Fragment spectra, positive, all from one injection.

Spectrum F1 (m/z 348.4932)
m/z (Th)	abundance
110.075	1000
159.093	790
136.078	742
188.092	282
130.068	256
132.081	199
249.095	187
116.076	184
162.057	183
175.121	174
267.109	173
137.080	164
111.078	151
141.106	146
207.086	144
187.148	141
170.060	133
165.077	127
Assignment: Small ions: 132.081 C9H10N+. Observed at 174 s.

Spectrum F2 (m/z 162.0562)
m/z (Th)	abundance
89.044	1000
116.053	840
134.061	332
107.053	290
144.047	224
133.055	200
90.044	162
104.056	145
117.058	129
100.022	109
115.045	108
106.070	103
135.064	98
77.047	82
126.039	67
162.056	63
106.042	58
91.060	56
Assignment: Best ion formula, uncertain: C6H12NO2S+. The call may need more than this one scan. Observed at 170 s.

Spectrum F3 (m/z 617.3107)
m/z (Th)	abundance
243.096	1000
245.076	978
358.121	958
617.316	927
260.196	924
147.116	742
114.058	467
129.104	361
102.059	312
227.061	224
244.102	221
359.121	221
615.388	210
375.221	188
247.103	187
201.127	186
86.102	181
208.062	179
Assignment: Ion C26H45N6O11+, likely [M+H]+ of C26H44N6O11; structure open. Observed at 169 s.
Peak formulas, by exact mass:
  245.076 C9H13N2O6+
  358.121 C9H20N5O10+
  359.121 C13H19N4O8+
  617.316 C26H45N6O11+ precursor

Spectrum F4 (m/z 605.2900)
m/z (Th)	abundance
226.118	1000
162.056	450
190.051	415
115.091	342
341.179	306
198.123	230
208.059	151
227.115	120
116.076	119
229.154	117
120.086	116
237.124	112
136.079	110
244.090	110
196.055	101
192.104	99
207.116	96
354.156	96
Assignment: Ion C28H41N6O9+, likely [M+H]+ of C28H40N6O9; structure open. Class: Polypeptides. This scan alone may not settle the call. Observed at 170 s.
Peak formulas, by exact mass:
  190.051 C10H8NO3+
  192.104 C11H14NO2+
  198.123 C7H14N6O+•
  227.115 C9H15N4O3+
  237.124 C12H17N2O3+
Chance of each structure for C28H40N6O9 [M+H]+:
  CC(O)C(N)C(=O)NC(Cc1ccc(O)cc1)C(=O)N1CCCC1C(=O)NC(CCC(N)=O)C(=O)N1CCCC1C(=O)O (in silico) 16%
  other 84%

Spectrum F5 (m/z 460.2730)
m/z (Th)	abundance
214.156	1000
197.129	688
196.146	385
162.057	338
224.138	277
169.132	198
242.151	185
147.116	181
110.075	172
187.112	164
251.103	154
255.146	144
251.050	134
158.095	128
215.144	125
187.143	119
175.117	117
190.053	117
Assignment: Ion C20H38N5O7+, likely [M+H]+ of C20H37N5O7; structure open. This scan alone may not settle the call. Observed at 170 s.
Peak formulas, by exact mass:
  187.112 C13H15O+
  196.146 C10H18N3O+
  197.129 C10H17N2O2+
  214.156 C10H20N3O2+
  215.144 C15H19O+
  242.151 C11H20N3O3+
  251.103 C12H15N2O4+

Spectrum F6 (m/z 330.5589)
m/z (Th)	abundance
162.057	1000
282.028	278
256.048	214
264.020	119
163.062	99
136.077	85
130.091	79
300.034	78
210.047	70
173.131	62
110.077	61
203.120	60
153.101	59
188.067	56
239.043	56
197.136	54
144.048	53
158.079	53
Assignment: Unassigned. Observed at 173 s.

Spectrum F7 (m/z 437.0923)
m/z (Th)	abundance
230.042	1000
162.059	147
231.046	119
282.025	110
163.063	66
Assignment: Best ion formula, uncertain: C20H18N2NaO8+. Observed at 173 s.
Peak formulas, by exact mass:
  230.042 C10H9NNaO4+
  282.025 C11H8NO8+

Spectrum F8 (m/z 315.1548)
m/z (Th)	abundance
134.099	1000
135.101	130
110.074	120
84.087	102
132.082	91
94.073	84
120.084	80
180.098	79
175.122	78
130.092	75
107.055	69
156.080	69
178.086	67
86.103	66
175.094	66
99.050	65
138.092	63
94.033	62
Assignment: Best ion formula, uncertain: C15H19N6O2+. Much of the strong signal is not assigned to this ion. Observed at 167 s.

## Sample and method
Species: Mus musculus
Acquired on: maXis 4G
Treatment: taurocholic acid gavage
Extract: methanol-water (7:3)
Material: colon
Title: Bile acids gavage experiment
Accession: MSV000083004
